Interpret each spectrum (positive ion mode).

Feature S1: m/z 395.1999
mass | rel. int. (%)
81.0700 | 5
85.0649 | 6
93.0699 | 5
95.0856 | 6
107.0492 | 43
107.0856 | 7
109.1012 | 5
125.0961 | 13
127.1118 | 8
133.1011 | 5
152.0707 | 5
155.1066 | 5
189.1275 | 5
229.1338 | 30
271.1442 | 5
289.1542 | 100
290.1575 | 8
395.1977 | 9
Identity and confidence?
Fragments with one fitting formula: 109.1012 C8H13+, 107.0856 C8H11+, 95.0856 C7H11+, 93.0699 C7H9+. Tentative formulas, best first: C20H31N2O4S+ (score 0.20, explains 100%). tR 245 s.

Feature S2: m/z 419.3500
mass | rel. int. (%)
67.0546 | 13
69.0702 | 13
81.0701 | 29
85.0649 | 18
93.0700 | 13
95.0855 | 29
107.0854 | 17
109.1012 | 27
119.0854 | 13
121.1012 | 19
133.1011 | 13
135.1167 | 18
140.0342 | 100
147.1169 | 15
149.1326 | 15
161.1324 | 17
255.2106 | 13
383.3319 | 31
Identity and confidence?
Ion formula C27H47O3+; adduct and structure open. tR 297 s.
Annotated peaks: 383.3319 C27H43O+ (2 H2O lost) | 161.1324 C12H17+ | 149.1326 C11H17+ | 147.1169 C11H15+ | 119.0854 C9H11+ | 109.1012 C8H13+ | 107.0854 C8H11+ | 95.0855 C7H11+ | 93.0700 C7H9+ | 85.0649 C5H9O+ | 81.0701 C6H9+ | 69.0702 C5H9+ | 67.0546 C5H7+

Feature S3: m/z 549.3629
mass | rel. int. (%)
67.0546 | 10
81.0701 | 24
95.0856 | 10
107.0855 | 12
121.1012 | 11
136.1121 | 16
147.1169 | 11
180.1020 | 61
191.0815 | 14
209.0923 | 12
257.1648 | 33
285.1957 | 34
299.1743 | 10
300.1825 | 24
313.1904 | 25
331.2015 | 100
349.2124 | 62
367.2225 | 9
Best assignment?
Fragments with one fitting formula: 147.1169 C11H15+, 136.1121 C9H14N+, 107.0855 C8H11+, 95.0856 C7H11+, 81.0701 C6H9+, 67.0546 C5H7+. Tentative formulas, best first: C29H49N4O6+ (score 0.25, explains 100%). tR 277 s.

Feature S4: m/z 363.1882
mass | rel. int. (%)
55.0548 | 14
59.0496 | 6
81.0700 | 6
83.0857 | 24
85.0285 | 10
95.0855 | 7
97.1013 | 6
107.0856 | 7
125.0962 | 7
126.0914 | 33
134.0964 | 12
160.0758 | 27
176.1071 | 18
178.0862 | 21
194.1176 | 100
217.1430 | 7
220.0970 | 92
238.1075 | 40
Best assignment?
Fragments with one fitting formula: 134.0964 C9H12N+, 107.0856 C8H11+, 97.1013 C7H13+, 95.0855 C7H11+, 85.0285 C4H5O2+, 83.0857 C6H11+, 81.0700 C6H9+, 59.0496 C3H7O+, 55.0548 C4H7+. Tentative formulas, best first: C14H27N4O7+ (score 0.18, explains 100%); C19H27N2O5+ (score 0.12, explains 100%). tR 202 s.

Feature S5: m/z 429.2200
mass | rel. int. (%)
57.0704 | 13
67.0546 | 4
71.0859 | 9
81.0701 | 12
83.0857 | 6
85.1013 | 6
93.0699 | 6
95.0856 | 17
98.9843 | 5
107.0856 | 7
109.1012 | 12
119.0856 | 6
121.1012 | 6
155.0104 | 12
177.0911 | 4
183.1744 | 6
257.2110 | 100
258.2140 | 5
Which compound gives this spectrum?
Tentatively the lipid LPG 12:0 (C18H37O9P, [M+H]+). tR 261 s.
Annotated peaks: 257.2110 C15H29O3+ (C3H9O6P lost) | 183.1744 C12H23O+ | 177.0911 C11H13O2+ | 155.0104 C3H8O5P+ | 119.0856 C9H11+ | 109.1012 C8H13+ | 107.0856 C8H11+ | 98.9843 H4O4P+ | 95.0856 C7H11+ | 93.0699 C7H9+ | 85.1013 C6H13+ | 83.0857 C6H11+ | 81.0701 C6H9+ | 71.0859 C5H11+ | 67.0546 C5H7+ | 57.0704 C4H9+

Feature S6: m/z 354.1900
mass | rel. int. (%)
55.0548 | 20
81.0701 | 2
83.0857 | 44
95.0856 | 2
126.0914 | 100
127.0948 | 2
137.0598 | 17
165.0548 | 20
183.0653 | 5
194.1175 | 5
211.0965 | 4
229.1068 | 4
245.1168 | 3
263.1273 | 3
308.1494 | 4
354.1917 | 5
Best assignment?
Ion formula probably C18H28NO6+. tR 208 s.
Annotated peaks: 354.1917 precursor | 211.0965 C11H15O4+ (C7H13NO2 lost) | 194.1175 C11H16NO2+ (C7H12O4 lost) | 183.0653 C9H11O4+ (C9H17NO2 lost) | 165.0548 C9H9O3+ (C9H19NO3 lost) | 137.0598 C8H9O2+ | 126.0914 C7H12NO+ | 83.0857 C6H11+ | 55.0548 C4H7+

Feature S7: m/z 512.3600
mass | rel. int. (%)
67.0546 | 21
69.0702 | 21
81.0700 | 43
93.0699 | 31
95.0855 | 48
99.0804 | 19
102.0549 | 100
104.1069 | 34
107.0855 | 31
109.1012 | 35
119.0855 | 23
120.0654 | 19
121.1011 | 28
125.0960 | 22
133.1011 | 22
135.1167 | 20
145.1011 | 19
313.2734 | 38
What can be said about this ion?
Ion formula probably C28H50NO7+. This scan alone may not settle the call. tR 304 s.
Annotated peaks: 313.2734 C19H37O3+ (C9H13NO4 lost) | 145.1011 C11H13+ | 125.0960 C8H13O+ | 119.0855 C9H11+ | 109.1012 C8H13+ | 107.0855 C8H11+ | 99.0804 C6H11O+ | 95.0855 C7H11+ | 93.0699 C7H9+ | 81.0700 C6H9+ | 69.0702 C5H9+ | 67.0546 C5H7+

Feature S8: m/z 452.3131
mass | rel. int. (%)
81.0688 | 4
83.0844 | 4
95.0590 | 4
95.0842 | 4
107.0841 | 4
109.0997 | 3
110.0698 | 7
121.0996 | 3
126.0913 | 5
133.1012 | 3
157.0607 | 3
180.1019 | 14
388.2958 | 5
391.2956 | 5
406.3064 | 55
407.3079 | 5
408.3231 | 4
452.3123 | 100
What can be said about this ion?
C24H42N3O5+; most likely C24H41N3O5 as [M+H]+. No structure assigned. tR 233 s.
Annotated peaks: 452.3123 precursor | 408.3231 C23H42N3O3+ (CO2 lost) | 406.3064 C23H40N3O3+ (CH2O2 lost) | 391.2956 C23H39N2O3+ (CH3NO2 lost) | 388.2958 C23H38N3O2+ (CH2O2 + H2O lost) | 180.1019 C10H14NO2+ | 157.0607 C6H9N2O3+ | 126.0913 C7H12NO+ | 83.0844 C6H11+ | 81.0688 C6H9+
Possible structures for C24H41N3O5 [M+H]+ (probability): 0.17 O=C(O)CCCCCCCCCCCCCCCCC(=O)NC(Cc1cnc[nH]1)C(=O)O (in silico) | 0.83 other

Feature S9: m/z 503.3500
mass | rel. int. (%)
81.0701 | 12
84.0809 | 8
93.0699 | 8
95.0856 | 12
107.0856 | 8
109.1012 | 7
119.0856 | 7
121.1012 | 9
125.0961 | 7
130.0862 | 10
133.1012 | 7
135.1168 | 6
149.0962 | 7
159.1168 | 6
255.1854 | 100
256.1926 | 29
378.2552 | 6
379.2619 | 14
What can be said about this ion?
Fragments with one fitting formula: 159.1168 C12H15+, 119.0856 C9H11+, 109.1012 C8H13+, 107.0856 C8H11+, 95.0856 C7H11+, 93.0699 C7H9+, 84.0809 C5H10N+, 81.0701 C6H9+. Tentative formulas, best first: C26H51N2O5S+ (score 0.39, explains 100%). tR 255 s.

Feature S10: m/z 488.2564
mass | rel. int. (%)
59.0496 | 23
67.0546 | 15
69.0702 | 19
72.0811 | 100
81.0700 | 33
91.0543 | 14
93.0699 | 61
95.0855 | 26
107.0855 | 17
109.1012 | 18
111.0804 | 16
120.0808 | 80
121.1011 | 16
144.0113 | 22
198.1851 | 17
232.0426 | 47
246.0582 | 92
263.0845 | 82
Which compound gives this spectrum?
Fragments with one fitting formula: 120.0808 C8H10N+, 109.1012 C8H13+, 107.0855 C8H11+, 95.0855 C7H11+, 93.0699 C7H9+, 91.0543 C7H7+, 81.0700 C6H9+, 72.0811 C4H10N+, 69.0702 C5H9+, 67.0546 C5H7+, 59.0496 C3H7O+. Tentative formulas, best first: C27H39NO5P+ (score 0.09, explains 100%). tR 310 s.

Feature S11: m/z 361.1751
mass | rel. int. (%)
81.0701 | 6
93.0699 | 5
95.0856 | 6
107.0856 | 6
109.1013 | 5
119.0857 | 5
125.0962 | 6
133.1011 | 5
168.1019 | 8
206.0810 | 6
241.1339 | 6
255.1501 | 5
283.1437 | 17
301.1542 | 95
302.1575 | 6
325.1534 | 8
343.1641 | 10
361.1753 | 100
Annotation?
C19H25N2O5+; most likely C19H24N2O5 as [M+H]+. No structure assigned. tR 228 s.
Annotated peaks: 361.1753 precursor | 343.1641 C19H23N2O4+ (H2O lost) | 325.1534 C19H21N2O3+ (2 H2O lost) | 301.1542 C17H21N2O3+ (C2H4O2 lost) | 283.1437 C17H19N2O2+ (C2H6O3 lost) | 255.1501 C16H19N2O+ (C3H6O4 lost) | 241.1339 C15H17N2O+ (C4H8O4 lost) | 206.0810 C11H12NO3+ (C8H13NO2 lost) | 168.1019 C9H14NO2+ (C10H11NO3 lost) | 125.0962 C8H13O+ | 119.0857 C9H11+ | 109.1013 C8H13+ | 107.0856 C8H11+ | 95.0856 C7H11+ | 93.0699 C7H9+ | 81.0701 C6H9+

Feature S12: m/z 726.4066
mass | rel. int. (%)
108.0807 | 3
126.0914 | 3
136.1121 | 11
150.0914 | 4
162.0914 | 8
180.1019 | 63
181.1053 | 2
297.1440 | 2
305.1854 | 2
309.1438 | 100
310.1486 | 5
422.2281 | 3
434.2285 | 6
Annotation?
Fragments with one fitting formula: 136.1121 C9H14N+. Tentative formulas, best first: C37H60NO13+ (score 0.19, explains 94%). tR 241 s.

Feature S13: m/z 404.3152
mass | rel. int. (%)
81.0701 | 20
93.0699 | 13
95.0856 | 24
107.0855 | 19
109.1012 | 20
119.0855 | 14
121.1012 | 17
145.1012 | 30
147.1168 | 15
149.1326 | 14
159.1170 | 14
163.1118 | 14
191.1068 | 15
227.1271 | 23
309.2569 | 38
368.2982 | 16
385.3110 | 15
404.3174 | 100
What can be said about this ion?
C25H42NO3+; most likely C25H41NO3 as [M+H]+. No structure assigned. tR 263 s.
Annotated peaks: 404.3174 precursor | 309.2569 C23H33+ (C2H9NO3 lost) | 191.1068 C12H15O2+ | 163.1118 C11H15O+ | 159.1170 C12H15+ | 149.1326 C11H17+ | 147.1168 C11H15+ | 145.1012 C11H13+ | 119.0855 C9H11+ | 109.1012 C8H13+ | 107.0855 C8H11+ | 95.0856 C7H11+ | 93.0699 C7H9+ | 81.0701 C6H9+
Possible structures for C25H41NO3 [M+H]+ (probability): 0.10 CNC(=O)CCC(C)C1CCC2C3CCC4CC(O)CCC4(C)C3CC(=O)C12C (in silico) | 0.04 COC(=O)CCC(C)C1CCC2C3CCC4CC(N)CCC4(C)C3CC(=O)C12C | 0.86 other

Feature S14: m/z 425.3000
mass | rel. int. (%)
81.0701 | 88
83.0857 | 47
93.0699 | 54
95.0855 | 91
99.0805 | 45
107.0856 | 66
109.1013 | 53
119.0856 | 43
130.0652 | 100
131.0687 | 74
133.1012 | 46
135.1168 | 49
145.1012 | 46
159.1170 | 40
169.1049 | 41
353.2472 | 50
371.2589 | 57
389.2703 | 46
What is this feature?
Ion formula probably C23H41N2O5+. Another ion of the same compound would help confirm this. tR 254 s.
Annotated peaks: 159.1170 C12H15+ | 145.1012 C11H13+ | 130.0652 C9H8N+ | 119.0856 C9H11+ | 109.1013 C8H13+ | 107.0856 C8H11+ | 99.0805 C6H11O+ | 95.0855 C7H11+ | 93.0699 C7H9+ | 83.0857 C6H11+ | 81.0701 C6H9+

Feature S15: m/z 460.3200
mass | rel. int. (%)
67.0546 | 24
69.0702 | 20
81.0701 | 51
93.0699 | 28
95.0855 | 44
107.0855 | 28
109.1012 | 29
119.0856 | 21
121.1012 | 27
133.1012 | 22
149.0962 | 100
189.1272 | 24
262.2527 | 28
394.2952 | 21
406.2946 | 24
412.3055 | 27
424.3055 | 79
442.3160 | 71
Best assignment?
Fragments with one fitting formula: 119.0856 C9H11+, 109.1012 C8H13+, 107.0855 C8H11+, 95.0855 C7H11+, 93.0699 C7H9+, 81.0701 C6H9+, 69.0702 C5H9+, 67.0546 C5H7+. tR 287 s.

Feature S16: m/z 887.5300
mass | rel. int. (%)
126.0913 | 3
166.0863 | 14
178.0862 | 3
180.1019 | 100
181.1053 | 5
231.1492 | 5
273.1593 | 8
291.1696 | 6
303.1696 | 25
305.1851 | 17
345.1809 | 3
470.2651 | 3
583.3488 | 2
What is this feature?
Ion formula probably C44H80NaO16+. Another ion of the same compound would help confirm this. Much of the strong signal is not assigned to this ion. tR 293 s.

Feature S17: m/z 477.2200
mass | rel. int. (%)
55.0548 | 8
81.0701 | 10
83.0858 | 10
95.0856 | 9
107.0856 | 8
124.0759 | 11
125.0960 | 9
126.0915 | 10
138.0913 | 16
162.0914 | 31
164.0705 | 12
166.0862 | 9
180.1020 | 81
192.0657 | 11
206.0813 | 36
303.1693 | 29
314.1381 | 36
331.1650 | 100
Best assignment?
Losses from the precursor: C6H10O4 to 331.1650. Fragments with one fitting formula: 107.0856 C8H11+, 95.0856 C7H11+, 83.0858 C6H11+, 81.0701 C6H9+, 55.0548 C4H7+. tR 208 s.

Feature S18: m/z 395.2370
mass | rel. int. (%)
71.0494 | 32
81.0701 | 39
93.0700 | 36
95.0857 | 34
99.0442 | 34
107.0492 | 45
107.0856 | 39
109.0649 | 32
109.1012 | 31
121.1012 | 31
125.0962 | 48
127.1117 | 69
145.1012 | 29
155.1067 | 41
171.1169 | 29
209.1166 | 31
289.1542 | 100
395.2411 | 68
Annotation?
Ion formula probably C20H36NaO6+. This scan alone may not settle the call. tR 221 s.
Annotated peaks: 395.2411 precursor | 209.1166 C12H17O3+ (C8H19NaO3 lost) | 171.1169 C13H15+ | 155.1067 C9H15O2+ | 145.1012 C11H13+ | 127.1117 C8H15O+ | 125.0962 C8H13O+ | 109.1012 C8H13+ | 109.0649 C7H9O+ | 107.0856 C8H11+ | 107.0492 C7H7O+ | 99.0442 C5H7O2+ | 95.0857 C7H11+ | 93.0700 C7H9+ | 81.0701 C6H9+ | 71.0494 C4H7O+

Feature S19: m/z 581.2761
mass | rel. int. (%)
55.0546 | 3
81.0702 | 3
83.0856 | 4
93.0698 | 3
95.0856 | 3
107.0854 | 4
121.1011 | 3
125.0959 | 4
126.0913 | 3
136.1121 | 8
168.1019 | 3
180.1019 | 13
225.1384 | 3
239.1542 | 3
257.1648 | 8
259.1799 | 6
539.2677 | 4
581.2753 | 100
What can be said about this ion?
Losses from the precursor: C2H2O to 539.2677. Fragments with one fitting formula: 136.1121 C9H14N+, 107.0854 C8H11+, 95.0856 C7H11+, 93.0698 C7H9+, 83.0856 C6H11+, 81.0702 C6H9+, 55.0546 C4H7+. tR 239 s.

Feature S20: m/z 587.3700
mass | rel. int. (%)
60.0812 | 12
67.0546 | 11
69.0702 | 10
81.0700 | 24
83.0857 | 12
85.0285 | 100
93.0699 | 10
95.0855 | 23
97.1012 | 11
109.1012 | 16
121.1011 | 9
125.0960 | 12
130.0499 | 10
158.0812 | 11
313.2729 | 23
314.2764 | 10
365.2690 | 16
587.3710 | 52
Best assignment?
Fragments with one fitting formula: 130.0499 C5H8NO3+, 109.1012 C8H13+, 97.1012 C7H13+, 95.0855 C7H11+, 93.0699 C7H9+, 85.0285 C4H5O2+, 83.0857 C6H11+, 81.0700 C6H9+, 69.0702 C5H9+, 67.0546 C5H7+, 60.0812 C3H10N+. Tentative formulas, best first: C33H51N2O7+ (score 0.09, explains 96%). tR 307 s.

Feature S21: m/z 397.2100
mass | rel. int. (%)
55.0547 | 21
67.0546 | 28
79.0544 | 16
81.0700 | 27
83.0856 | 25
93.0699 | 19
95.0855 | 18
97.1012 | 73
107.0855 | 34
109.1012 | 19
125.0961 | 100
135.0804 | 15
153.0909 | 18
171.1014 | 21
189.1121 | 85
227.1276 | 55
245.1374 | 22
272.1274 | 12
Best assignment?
Fragments with one fitting formula: 109.1012 C8H13+, 107.0855 C8H11+, 97.1012 C7H13+, 95.0855 C7H11+, 93.0699 C7H9+, 83.0856 C6H11+, 81.0700 C6H9+, 79.0544 C6H7+, 67.0546 C5H7+, 55.0547 C4H7+. tR 241 s.

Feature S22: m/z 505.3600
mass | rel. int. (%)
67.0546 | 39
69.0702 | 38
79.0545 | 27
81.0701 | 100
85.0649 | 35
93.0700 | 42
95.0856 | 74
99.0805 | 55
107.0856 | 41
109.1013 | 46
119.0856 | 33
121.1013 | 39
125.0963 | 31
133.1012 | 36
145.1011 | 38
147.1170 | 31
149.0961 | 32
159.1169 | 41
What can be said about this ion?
Fragments with one fitting formula: 159.1169 C12H15+, 147.1170 C11H15+, 145.1011 C11H13+, 119.0856 C9H11+, 109.1013 C8H13+, 107.0856 C8H11+, 95.0856 C7H11+, 93.0700 C7H9+, 81.0701 C6H9+, 79.0545 C6H7+, 69.0702 C5H9+, 67.0546 C5H7+. tR 269 s.

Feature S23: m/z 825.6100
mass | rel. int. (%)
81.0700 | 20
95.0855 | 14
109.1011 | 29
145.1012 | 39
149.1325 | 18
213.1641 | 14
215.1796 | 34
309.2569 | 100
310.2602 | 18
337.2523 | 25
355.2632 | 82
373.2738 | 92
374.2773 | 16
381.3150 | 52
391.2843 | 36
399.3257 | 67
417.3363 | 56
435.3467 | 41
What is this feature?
Fragments with one fitting formula: 149.1325 C11H17+, 145.1012 C11H13+, 109.1011 C8H13+, 95.0855 C7H11+, 81.0700 C6H9+. tR 285 s.

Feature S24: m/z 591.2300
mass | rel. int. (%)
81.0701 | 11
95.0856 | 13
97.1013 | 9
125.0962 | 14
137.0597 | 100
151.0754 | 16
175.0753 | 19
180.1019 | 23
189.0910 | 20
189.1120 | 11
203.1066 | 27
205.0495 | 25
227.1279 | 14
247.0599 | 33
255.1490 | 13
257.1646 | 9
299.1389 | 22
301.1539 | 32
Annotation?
Fragments with one fitting formula: 97.1013 C7H13+, 95.0856 C7H11+, 81.0701 C6H9+. tR 291 s.

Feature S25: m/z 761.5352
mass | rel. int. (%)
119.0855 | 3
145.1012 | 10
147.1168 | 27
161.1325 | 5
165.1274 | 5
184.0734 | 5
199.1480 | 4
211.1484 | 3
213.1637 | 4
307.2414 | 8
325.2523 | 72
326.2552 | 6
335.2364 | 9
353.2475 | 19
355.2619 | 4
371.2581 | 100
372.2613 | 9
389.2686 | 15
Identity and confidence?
Fragments with one fitting formula: 147.1168 C11H15+, 145.1012 C11H13+. tR 291 s.

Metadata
Sample origin: Homo sapiens
MS platform: Q Exactive
Study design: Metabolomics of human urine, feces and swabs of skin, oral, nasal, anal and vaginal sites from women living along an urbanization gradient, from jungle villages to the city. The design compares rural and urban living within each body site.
Method: C18 positive ESI, Q Exactive
Extract: ethanol-water (9:1)
Material: feces
Clinical group: healthy
Dataset: Amerindians UrbanizationGradient
